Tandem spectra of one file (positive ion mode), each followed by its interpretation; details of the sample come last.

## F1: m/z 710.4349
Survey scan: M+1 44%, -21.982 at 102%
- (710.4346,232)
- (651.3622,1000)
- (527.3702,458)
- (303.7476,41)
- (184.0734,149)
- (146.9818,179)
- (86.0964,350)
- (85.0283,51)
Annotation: Tentatively the lipid PC 28:3;O (C36H66NO9P, [M+Na]+). tR 603 s. Energy setting: 40.
Peak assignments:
- 710.4346 C36H66NNaO9P+ (precursor)
- 651.3622 C33H57NaO9P+
- 146.9818 C2H5NaO4P+
- 86.0964 C5H12N+
- 85.0283 C4H5O2+

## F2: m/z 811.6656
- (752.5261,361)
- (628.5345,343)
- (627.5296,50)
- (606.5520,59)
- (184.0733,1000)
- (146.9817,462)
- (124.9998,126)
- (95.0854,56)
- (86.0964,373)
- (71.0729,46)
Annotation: Likely the lipid SM 42:3;O2 (C47H91N2O6P, [M+H]+). The spectrum may be mixed. tR 604 s. Energy setting: 40.
Peak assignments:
- 95.0854 C7H11+
- 86.0964 C5H12N+

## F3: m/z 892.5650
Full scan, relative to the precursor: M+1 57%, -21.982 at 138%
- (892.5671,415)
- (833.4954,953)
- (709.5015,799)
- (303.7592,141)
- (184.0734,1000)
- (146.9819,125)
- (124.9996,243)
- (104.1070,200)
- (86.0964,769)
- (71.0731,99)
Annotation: Losses from the precursor: C3H9N to 833.4954. By mass alone: 104.1070 C5H14NO+, 86.0964 C5H12N+. Possible markers: 104.1070 (choline). Formula: undetermined. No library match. tR 605 s. Energy setting: 40.

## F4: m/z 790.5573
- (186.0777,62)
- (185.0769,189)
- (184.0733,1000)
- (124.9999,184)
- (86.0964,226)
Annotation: Tentatively the lipid PC 34:2;O2 (C42H80NO10P, [M+H]+). The spectrum may be mixed. tR 606 s. Energy setting: 40.
Peak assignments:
- 86.0964 C5H12N+

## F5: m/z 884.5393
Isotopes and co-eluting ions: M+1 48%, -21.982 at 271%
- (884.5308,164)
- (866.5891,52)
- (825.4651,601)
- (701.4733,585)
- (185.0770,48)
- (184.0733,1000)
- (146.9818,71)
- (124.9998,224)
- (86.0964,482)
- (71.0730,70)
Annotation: Tentative composition C48H80NNaO10P+. tR 607 s. Energy setting: 40.
Peak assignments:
- 884.5308 C48H80NNaO10P+ (precursor)
- 825.4651 C45H71NaO10P+
- 146.9818 C2H5NaO4P+
- 86.0964 C5H12N+

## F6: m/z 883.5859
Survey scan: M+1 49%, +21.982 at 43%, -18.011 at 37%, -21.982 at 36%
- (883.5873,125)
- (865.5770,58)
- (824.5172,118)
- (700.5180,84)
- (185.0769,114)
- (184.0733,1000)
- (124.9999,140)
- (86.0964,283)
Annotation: Losses from the precursor: C3H9N to 824.5172. By mass alone: 86.0964 C5H12N+. Formula: undetermined. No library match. tR 608 s. Energy setting: 40.

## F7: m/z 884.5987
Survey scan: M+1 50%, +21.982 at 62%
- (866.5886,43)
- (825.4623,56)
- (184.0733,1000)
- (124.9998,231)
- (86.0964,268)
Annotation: [M+H]+ of C48H86NO11P; a weak lead is CCCCCC=CCC=CCCCCCCCCCC(=O)OC(COC(=O)CCCCCCC1C(O)CC(=O)C1C=CC(O)CCCCC)COP(=O)([O-])OCC[N+](C)(C)C or something close to it. tR 609 s. Energy setting: 40.
Peak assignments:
- 866.5886 C48H85NO10P+
- 86.0964 C5H12N+

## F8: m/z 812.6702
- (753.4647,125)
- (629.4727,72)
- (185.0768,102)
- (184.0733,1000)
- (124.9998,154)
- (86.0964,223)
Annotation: Likely the lipid SM 42:3;O2 (C47H91N2O6P, [M+H]+). What was isolated is the M+1 isotope of that ion. The spectrum may be mixed. tR 610 s. Energy setting: 40.

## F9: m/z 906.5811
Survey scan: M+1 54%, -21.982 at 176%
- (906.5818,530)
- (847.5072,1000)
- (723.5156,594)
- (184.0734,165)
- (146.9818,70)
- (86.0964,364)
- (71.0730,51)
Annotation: Tentative composition C48H86NNaO11P+. tR 611 s. Energy setting: 40.
Peak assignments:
- 906.5818 C48H86NNaO11P+ (precursor)
- 847.5072 C45H77NaO11P+
- 146.9818 C2H5NaO4P+
- 86.0964 C5H12N+

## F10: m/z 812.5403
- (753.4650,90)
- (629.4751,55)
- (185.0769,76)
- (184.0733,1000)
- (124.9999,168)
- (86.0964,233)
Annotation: Tentative composition C42H80NNaO10P+. Another ion of the same compound would help confirm this. The spectrum may be mixed. tR 611 s. Energy setting: 40.
Peak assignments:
- 753.4650 C39H71NaO10P+
- 86.0964 C5H12N+

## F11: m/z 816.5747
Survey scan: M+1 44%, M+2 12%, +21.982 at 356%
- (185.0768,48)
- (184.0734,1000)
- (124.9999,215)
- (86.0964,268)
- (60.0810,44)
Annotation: Tentative composition C44H83NO10P+. tR 611 s. Energy setting: 40.
Peak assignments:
- 86.0964 C5H12N+
- 60.0810 C3H10N+

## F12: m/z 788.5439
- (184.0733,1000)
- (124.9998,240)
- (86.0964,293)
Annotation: Likely the lipid PS 36:2 (C42H78NO10P, [M+H]+). The spectrum may be mixed. tR 612 s. Energy setting: 40.
Peak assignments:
- 86.0964 C5H12N+

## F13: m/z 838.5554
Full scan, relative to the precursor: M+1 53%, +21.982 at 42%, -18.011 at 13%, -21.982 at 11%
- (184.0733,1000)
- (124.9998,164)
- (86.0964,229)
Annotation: Tentative composition C44H82NNaO10P+. Another ion of the same compound would help confirm this. tR 614 s. Energy setting: 40.
Peak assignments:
- 86.0964 C5H12N+

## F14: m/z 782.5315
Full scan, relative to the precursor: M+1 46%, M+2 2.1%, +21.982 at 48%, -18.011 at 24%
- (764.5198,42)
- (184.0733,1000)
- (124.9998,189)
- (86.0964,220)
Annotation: Tentative composition C43H77NO9P+. tR 614 s. Energy setting: 40.
Peak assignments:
- 764.5198 C43H75NO8P+
- 86.0964 C5H12N+

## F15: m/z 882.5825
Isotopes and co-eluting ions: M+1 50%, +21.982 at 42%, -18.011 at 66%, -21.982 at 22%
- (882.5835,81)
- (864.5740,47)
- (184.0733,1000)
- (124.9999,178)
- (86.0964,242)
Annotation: Ion C48H85NO11P+, likely [M+H]+ of C48H84NO11P; structure open. Another ion of the same compound would help confirm this. tR 615 s. Energy setting: 40.
Peak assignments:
- 882.5835 C48H85NO11P+ (precursor)
- 864.5740 C48H83NO10P+
- 86.0964 C5H12N+

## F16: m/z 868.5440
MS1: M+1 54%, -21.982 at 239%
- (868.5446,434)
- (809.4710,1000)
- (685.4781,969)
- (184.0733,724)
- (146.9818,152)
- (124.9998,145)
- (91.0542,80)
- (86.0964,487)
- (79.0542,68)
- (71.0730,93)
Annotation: Losses from the precursor: C3H9N to 809.4710. By mass alone: 91.0542 C7H7+, 86.0964 C5H12N+, 79.0542 C6H7+. Formula: undetermined. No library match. tR 615 s. Energy setting: 40.

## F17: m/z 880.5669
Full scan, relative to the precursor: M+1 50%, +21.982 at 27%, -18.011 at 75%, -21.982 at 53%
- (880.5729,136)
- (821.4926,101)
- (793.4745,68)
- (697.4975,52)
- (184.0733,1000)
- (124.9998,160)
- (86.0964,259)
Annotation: Losses from the precursor: C3H9N to 821.4926. By mass alone: 86.0964 C5H12N+. Formula: undetermined. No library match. tR 616 s. Energy setting: 40.

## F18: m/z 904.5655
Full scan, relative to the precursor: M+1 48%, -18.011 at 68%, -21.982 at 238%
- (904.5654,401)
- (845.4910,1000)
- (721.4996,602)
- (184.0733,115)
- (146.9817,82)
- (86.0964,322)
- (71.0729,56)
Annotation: [M+Na]+ of C48H84NO11P; a weak lead is CCCCCC=CCC=CCC=CCC(O)C(O)CCCC(=O)OC(COC(=O)CCCCCCCCc1oc(CCCCC)c(C)c1C)COP(=O)([O-])OCC[N+](C)(C)C or something close to it. tR 616 s. Energy setting: 40.
Peak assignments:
- 904.5654 C48H84NNaO11P+ (precursor)
- 845.4910 C45H75NaO11P+
- 146.9817 C2H5NaO4P+
- 86.0964 C5H12N+

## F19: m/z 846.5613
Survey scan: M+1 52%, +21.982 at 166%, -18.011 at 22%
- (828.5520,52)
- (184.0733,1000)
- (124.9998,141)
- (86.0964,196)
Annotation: Tentatively the lipid PC 40:7;O2 (C48H82NO10P, [M+H-H2O]+). tR 617 s. Energy setting: 40.
Peak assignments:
- 828.5520 C48H79NO8P+
- 86.0964 C5H12N+

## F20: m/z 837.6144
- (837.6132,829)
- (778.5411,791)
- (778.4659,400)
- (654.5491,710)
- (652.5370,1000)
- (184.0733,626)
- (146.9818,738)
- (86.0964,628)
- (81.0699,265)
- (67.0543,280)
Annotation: Losses from the precursor: C3H9N to 778.5411. By mass alone: 86.0964 C5H12N+, 81.0699 C6H9+, 67.0543 C5H7+. Formula: undetermined. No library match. The spectrum may be mixed. tR 617 s. Energy setting: 40.

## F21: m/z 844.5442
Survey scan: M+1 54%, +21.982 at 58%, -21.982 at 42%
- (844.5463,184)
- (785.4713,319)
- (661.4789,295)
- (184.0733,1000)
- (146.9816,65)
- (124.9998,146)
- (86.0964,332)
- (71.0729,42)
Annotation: Tentative composition C46H80NNaO9P+. tR 617 s. Energy setting: 40.
Peak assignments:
- 844.5463 C46H80NNaO9P+ (precursor)
- 785.4713 C43H71NaO9P+
- 146.9816 C2H5NaO4P+
- 86.0964 C5H12N+

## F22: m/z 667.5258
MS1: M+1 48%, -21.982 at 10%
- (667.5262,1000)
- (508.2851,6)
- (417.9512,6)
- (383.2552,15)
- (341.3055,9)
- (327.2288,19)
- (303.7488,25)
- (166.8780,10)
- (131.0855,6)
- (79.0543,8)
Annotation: Composition C41H72NaO5+; not identified further. Another ion of the same compound would help confirm this. tR 617 s. Energy setting: 40.

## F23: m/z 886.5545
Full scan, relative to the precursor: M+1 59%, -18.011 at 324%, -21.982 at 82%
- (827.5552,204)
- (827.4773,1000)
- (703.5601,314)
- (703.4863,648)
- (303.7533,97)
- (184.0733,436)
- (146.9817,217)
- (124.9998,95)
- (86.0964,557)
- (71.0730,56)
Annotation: Tentative composition C48H82NNaO10P+. Another ion of the same compound would help confirm this. tR 617 s. Energy setting: 40.
Peak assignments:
- 827.5552 C47H81NaO8P+
- 146.9817 C2H5NaO4P+
- 86.0964 C5H12N+

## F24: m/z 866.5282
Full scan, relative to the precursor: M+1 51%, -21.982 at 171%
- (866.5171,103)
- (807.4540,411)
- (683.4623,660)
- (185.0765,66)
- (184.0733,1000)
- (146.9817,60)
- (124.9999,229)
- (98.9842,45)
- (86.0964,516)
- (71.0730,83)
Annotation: Losses from the precursor: C3H9N to 807.4540. By mass alone: 86.0964 C5H12N+. Formula: undetermined. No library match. tR 617 s. Energy setting: 40.

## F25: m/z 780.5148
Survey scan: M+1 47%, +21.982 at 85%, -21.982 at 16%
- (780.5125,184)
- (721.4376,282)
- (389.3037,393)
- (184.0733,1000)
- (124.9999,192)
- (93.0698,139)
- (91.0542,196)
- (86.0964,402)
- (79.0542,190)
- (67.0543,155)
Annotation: By mass alone: 93.0698 C7H9+, 91.0542 C7H7+, 86.0964 C5H12N+, 79.0542 C6H7+, 67.0543 C5H7+. Possible markers: 91.0542 (benzyl or tropylium). Formula: undetermined. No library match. tR 618 s. Energy setting: 40.

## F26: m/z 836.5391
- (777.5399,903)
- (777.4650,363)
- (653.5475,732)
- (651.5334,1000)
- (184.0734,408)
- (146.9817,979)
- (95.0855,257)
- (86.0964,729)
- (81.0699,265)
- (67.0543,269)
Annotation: Likely the lipid PS 40:6 (C46H78NO10P, [M+H]+). Another ion of the same compound would help confirm this. The spectrum may be mixed. tR 618 s. Energy setting: 40.
Peak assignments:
- 777.5399 C45H78O8P+
- 653.5475 C43H73O4+
- 95.0855 C7H11+
- 86.0964 C5H12N+
- 81.0699 C6H9+
- 67.0543 C5H7+

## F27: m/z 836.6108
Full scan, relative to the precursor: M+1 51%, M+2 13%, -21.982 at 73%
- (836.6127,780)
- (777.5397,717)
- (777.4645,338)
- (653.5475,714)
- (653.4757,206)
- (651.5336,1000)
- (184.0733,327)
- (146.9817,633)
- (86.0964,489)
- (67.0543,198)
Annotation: Likely the lipid PC 38:2 (C46H88NO8P, [M+Na]+). Another ion of the same compound would help confirm this. tR 618 s. Energy setting: 40.
Peak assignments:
- 836.6127 C46H88NNaO8P+ (precursor)
- 777.5397 C43H79NaO8P+
- 146.9817 C2H5NaO4P+
- 86.0964 C5H12N+
- 67.0543 C5H7+

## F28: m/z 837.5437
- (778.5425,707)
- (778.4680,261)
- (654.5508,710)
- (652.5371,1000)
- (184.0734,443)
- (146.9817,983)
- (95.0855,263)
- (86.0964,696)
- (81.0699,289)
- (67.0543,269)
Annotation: Composition C46H79NO10P+; not identified further. What was isolated is the M+1 isotope of that ion. The spectrum may be mixed. tR 618 s. Energy setting: 40.

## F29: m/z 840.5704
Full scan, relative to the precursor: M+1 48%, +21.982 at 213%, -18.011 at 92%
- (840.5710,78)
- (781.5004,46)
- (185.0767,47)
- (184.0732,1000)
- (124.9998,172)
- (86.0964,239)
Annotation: Tentative composition C46H83NO10P+. Another ion of the same compound would help confirm this. tR 619 s. Energy setting: 40.
Peak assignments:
- 840.5710 C46H83NO10P+ (precursor)
- 781.5004 C43H74O10P+
- 86.0964 C5H12N+

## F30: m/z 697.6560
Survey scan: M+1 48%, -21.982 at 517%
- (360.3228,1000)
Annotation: Tentative composition C44H86N2NaO2+. tR 620 s. Energy setting: 40.
Peak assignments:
- 360.3228 C22H43NNaO+

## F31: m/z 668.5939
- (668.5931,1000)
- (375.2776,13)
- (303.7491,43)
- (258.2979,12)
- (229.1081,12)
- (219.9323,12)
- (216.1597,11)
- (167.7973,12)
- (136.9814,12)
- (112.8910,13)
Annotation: Composition C42H79NNaO3+; not identified further. Another ion of the same compound would help confirm this. The spectrum may be mixed. tR 620 s. Energy setting: 40.

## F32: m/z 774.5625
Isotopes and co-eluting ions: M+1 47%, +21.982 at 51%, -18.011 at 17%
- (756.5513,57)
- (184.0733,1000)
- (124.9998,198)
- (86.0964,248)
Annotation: Ion C42H81NO9P+, likely [M+H]+ of C42H80NO9P; structure open. tR 623 s. Energy setting: 40.
Peak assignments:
- 756.5513 C42H79NO8P+
- 86.0964 C5H12N+

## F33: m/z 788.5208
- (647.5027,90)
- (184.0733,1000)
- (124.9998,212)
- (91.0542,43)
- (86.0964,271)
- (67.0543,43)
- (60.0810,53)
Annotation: By mass alone: 86.0964 C5H12N+, 60.0810 C3H10N+. Formula: undetermined. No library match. The spectrum may be mixed. tR 624 s. Energy setting: 40.

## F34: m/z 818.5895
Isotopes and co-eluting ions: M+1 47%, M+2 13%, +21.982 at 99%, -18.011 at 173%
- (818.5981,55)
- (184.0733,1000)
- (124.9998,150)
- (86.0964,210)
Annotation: Tentatively the lipid PC 36:2;O2 (C44H84NO10P, [M+H]+). tR 625 s. Energy setting: 40.
Peak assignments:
- 818.5981 C44H85NO10P+ (precursor)
- 86.0964 C5H12N+

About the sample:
Source: Homo sapiens
Instrument: Thermo Q Exactive HF-X Orbitrap
This injection: treatment: beta-glucan; material: monocytes (cultured cells); method: reversed phase C18, positive mode; chromatography: Reversed phase; ACQUITY UPLC BEH C18 (100 x 2.1mm,1.7um); sample source: Cultured cells
Data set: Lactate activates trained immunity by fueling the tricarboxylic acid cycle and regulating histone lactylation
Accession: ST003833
